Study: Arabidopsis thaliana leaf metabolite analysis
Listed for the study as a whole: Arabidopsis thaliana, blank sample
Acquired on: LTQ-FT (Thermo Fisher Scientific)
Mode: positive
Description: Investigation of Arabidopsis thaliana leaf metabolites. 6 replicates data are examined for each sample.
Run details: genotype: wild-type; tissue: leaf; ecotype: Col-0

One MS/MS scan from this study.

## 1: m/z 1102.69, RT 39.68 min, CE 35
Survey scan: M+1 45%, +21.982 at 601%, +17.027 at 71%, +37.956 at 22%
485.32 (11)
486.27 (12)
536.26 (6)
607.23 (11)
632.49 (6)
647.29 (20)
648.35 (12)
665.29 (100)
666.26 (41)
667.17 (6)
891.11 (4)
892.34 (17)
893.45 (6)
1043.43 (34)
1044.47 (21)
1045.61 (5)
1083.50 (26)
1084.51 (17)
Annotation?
Tentatively Aureobasidin A, CCC(C)C1NC(=O)C2CCCN2C(=O)C(Cc2ccccc2)N(C)C(=O)C(Cc2ccccc2)NC(=O)C(C(C)C)N(C)C(=O)C(C(C)CC)OC(=O)C(C(C)(C)O)N(C)C(=O)C(CC(C)C)NC(=O)C(C(C)C)N(C)C1=O or a related isomer (C60H92N8O11, [M+H]+). What was isolated is the M+1 isotope of that ion. Confidence 0.52.
